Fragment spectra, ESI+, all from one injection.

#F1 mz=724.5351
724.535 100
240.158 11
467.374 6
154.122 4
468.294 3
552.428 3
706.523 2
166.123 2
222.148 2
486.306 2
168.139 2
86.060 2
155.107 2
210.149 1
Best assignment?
By mass alone: 166.123 C10H16NO+, 155.107 C9H15O2+, 86.060 C4H8NO+. No formula scored well. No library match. Retention 10.9 min.

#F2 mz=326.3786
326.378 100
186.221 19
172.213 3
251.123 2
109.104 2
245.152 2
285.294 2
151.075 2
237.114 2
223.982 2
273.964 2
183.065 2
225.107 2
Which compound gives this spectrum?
Tentative composition C22H48N+. Retention 10.9 min.

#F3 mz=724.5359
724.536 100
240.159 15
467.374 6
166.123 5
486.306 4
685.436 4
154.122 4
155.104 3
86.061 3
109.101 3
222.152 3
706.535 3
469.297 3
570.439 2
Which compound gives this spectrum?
By mass alone: 166.123 C10H16NO+, 109.101 C8H13+, 86.061 C4H8NO+. No formula scored well. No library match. Retention 10.9 min.

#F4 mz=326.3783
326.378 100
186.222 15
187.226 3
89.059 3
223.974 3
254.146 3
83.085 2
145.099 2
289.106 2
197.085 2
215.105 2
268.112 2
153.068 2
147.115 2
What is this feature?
Tentatively Didecyl-dimethylammonium, CCCCCCCCCC[N+](C)(C)CCCCCCCCCC or a related isomer (C22H48N, [M]+). Retention 11.0 min.

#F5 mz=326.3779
326.378 100 C22H48N+ (precursor)
186.222 29 C12H28N+
98.989 4
255.117 3
95.051 3
227.087 3
223.098 2
97.064 2
111.007 2
187.224 2
184.208 2
266.005 2
What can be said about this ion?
Tentatively Didecyl-dimethylammonium, CCCCCCCCCC[N+](C)(C)CCCCCCCCCC or a related isomer (C22H48N, [M]+). Class: Organonitrogen compounds. Retention 11.0 min.
Candidates for C22H48N [M]+, with the chance of each: 62% Didecyl-dimethylammonium, CCCCCCCCCC[N+](C)(C)CCCCCCCCCC | 38% none of these

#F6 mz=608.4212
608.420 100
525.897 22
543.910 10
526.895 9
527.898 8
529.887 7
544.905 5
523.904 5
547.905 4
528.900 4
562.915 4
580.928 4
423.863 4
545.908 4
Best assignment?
Tentative composition C36H60NNaO3P+. Another ion of the same compound would help confirm this. Retention 11.3 min.

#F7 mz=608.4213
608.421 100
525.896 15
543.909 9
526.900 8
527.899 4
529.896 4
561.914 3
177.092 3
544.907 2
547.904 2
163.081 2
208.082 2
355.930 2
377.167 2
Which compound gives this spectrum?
Tentative composition C36H60NNaO3P+. Another ion of the same compound would help confirm this. Retention 11.3 min.

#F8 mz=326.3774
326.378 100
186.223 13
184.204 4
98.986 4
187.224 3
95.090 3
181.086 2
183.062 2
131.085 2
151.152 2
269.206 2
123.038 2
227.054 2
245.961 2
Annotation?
Tentative composition C22H48N+. Retention 11.3 min.

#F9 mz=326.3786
326.379 100 C22H48N+ (precursor)
186.222 26 C12H28N+
187.229 3
98.985 2
284.294 2
183.064 2
184.210 2
151.075 2
168.113 2
123.042 2
132.089 1
181.083 1
191.004 1
Identity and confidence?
[M]+ of C22H48N; probably Didecyl-dimethylammonium, CCCCCCCCCC[N+](C)(C)CCCCCCCCCC or a near isomer. Class: Organonitrogen compounds. Retention 11.3 min.
Candidates for C22H48N [M]+, with the chance of each: 34% Didecyl-dimethylammonium, CCCCCCCCCC[N+](C)(C)CCCCCCCCCC | 66% none of these

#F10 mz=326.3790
326.378 100 C22H48N+ (precursor)
186.221 24 C12H28N+
70.067 3
Identity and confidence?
[M]+ of C22H48N; probably Didecyl-dimethylammonium, CCCCCCCCCC[N+](C)(C)CCCCCCCCCC or a near isomer. Class: Organonitrogen compounds. This scan alone may not settle the call. Retention 11.6 min.
Candidates for C22H48N [M]+, with the chance of each: 78% Didecyl-dimethylammonium, CCCCCCCCCC[N+](C)(C)CCCCCCCCCC | 22% none of these

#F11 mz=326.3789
326.378 100 C22H48N+ (precursor)
186.221 18 C12H28N+
184.207 6 C12H26N+
262.970 3
137.058 2
118.086 1
199.095 1
146.028 1
142.936 1
170.195 1
Best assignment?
Tentatively Didecyl-dimethylammonium, CCCCCCCCCC[N+](C)(C)CCCCCCCCCC or a related isomer (C22H48N, [M]+). Class: Organonitrogen compounds. Retention 11.7 min.
Candidates for C22H48N [M]+, with the chance of each: 62% Didecyl-dimethylammonium, CCCCCCCCCC[N+](C)(C)CCCCCCCCCC | 5% decyl-dimethyl-(8-methylnonyl)azanium, CCCCCCCCCC[N+](C)(C)CCCCCCCC(C)C | 33% none of these

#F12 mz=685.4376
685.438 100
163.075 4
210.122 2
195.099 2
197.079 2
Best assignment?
Composition C42H63NaO4P+; not identified further. Another ion of the same compound would help confirm this. Retention 12.0 min.

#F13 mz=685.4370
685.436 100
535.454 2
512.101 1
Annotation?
Composition C42H63NaO4P+; not identified further. Another ion of the same compound would help confirm this. Retention 12.0 min.

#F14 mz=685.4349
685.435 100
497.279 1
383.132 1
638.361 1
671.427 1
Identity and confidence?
Composition C42H63NaO4P+; not identified further. Another ion of the same compound would help confirm this. Retention 12.1 min.

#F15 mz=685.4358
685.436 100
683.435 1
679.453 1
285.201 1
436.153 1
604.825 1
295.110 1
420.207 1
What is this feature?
Composition C42H63NaO4P+; not identified further. Another ion of the same compound would help confirm this. Retention 12.1 min.

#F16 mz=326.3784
326.378 100 C22H48N+ (precursor)
186.222 21 C12H28N+
187.227 3
184.206 3 C12H26N+
229.113 2
282.284 2
255.126 2
253.141 2
121.062 2
268.269 2
197.116 1
185.117 1
193.081 1
267.115 1
What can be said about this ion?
[M]+ of C22H48N; probably Didecyl-dimethylammonium, CCCCCCCCCC[N+](C)(C)CCCCCCCCCC or a near isomer. Class: Organonitrogen compounds. This scan alone may not settle the call. Retention 12.1 min.
Candidates for C22H48N [M]+, with the chance of each: 27% Didecyl-dimethylammonium, CCCCCCCCCC[N+](C)(C)CCCCCCCCCC | 73% none of these

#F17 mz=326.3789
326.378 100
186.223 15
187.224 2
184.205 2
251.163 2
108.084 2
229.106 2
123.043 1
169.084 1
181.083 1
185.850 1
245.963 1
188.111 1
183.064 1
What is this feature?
Composition C22H48N+; not identified further. This scan alone may not settle the call. Retention 12.2 min.

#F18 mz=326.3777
326.378 100 C22H48N+ (precursor)
186.221 22 C12H28N+
187.223 5
184.206 4 C12H26N+
245.958 4
197.081 3
71.086 2 C5H11+
216.032 2
85.101 2 C6H13+
170.193 2
148.075 1
193.136 1
229.104 1
Identity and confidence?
Tentatively Didecyl-dimethylammonium, CCCCCCCCCC[N+](C)(C)CCCCCCCCCC or a related isomer (C22H48N, [M]+). Class: Organonitrogen compounds. Retention 12.4 min.
Candidates for C22H48N [M]+, with the chance of each: 62% Didecyl-dimethylammonium, CCCCCCCCCC[N+](C)(C)CCCCCCCCCC | 38% none of these

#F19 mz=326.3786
326.378 100 C22H48N+ (precursor)
186.222 16 C12H28N+
184.207 4 C12H26N+
245.957 4
187.226 2
286.984 2
243.158 2
71.089 2
185.206 2
83.085 2 C6H11+
85.101 1 C6H13+
185.079 1
164.079 1
140.043 1
What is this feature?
Tentatively Didecyl-dimethylammonium, CCCCCCCCCC[N+](C)(C)CCCCCCCCCC or a related isomer (C22H48N, [M]+). Class: Organonitrogen compounds. Retention 12.5 min.
Candidates for C22H48N [M]+, with the chance of each: 45% Didecyl-dimethylammonium, CCCCCCCCCC[N+](C)(C)CCCCCCCCCC | 55% none of these

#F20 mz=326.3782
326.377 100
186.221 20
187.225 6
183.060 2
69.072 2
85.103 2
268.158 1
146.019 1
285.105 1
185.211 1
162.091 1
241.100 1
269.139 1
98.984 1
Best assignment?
Composition C22H48N+; not identified further. This scan alone may not settle the call. Retention 12.5 min.

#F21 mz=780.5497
780.551 100 C42H80NNaO8P+ (precursor)
146.982 83 C2H5NaO4P+
597.485 51
721.478 43 C39H71NaO8P+
722.481 21
575.506 17 C37H67O4+
598.488 17
576.506 7
465.238 7 C23H39NaO6P+
86.097 7 C5H12N+
723.488 5
599.493 5
595.468 3
778.536 2
Identity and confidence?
Likely formula C42H80NO8P ([M+Na]+, ion C42H80NNaO8P+). Class: Glycerophospholipids. Retention 12.6 min.

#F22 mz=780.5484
780.548 100 C42H80NNaO8P+ (precursor)
146.981 94 C2H5NaO4P+
597.484 56
721.476 47 C39H71NaO8P+
722.481 23
598.487 21
575.504 19
576.505 10
86.097 7 C5H12N+
723.483 7
599.493 5
778.534 3
147.985 3
465.238 3
Best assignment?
Likely formula C42H80NO8P ([M+Na]+, ion C42H80NNaO8P+). Class: Glycerophospholipids. Retention 12.6 min.

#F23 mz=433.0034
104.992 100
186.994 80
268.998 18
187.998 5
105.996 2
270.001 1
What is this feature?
Reads as salt cluster ion (C10H15O10Na6+). Retention 12.7 min.

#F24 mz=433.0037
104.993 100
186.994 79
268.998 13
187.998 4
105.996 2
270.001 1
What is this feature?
Reads as salt cluster ion (C10H15O10Na6+). Retention 12.7 min.

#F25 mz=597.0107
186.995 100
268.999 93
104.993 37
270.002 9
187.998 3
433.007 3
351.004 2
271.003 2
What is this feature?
Reads as salt cluster ion (C14H21O14Na8+). Retention 12.7 min.

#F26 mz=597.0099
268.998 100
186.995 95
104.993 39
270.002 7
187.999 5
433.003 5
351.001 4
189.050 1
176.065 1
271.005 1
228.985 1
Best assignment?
Reads as salt cluster ion (C14H21O14Na8+). Retention 12.8 min.

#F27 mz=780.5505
780.551 100 C42H80NNaO8P+ (precursor)
146.982 89 C2H5NaO4P+
597.486 51
721.477 48 C39H71NaO8P+
184.073 36
575.504 24
722.482 22
598.489 20
86.097 12 C5H12N+
576.508 8
723.485 5
599.492 4
465.236 3
577.512 2
Identity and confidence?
Likely formula C42H80NO8P ([M+Na]+, ion C42H80NNaO8P+). Class: Glycerophospholipids. Retention 12.9 min.

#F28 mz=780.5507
184.073 100
780.551 76 C42H80NNaO8P+ (precursor)
146.982 74 C2H5NaO4P+
721.477 42 C39H71NaO8P+
597.485 42
722.480 18
598.488 18
575.504 16
576.508 8
86.098 6
465.239 5 C23H39NaO6P+
723.486 4
599.491 3
185.075 3
What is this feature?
Tentative composition C42H80NNaO8P+. Class: Glycerophospholipids. Retention 12.9 min.

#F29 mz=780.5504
184.073 100
780.551 61 C42H80NNaO8P+ (precursor)
146.982 55 C2H5NaO4P+
597.485 33
721.478 30 C39H71NaO8P+
722.483 14
575.506 12 C37H67O4+
598.490 12
86.097 6 C5H12N+
576.506 6
185.076 5
723.485 4
599.498 3
465.241 2
Best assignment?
Tentative composition C42H80NNaO8P+. Class: Glycerophospholipids. Retention 12.9 min.

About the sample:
Acquired on: impact
Setting: static 24-well plate, 37 C
Medium: Romling artificial sputum medium
Run type: medium control
Time: 72 h
Dataset: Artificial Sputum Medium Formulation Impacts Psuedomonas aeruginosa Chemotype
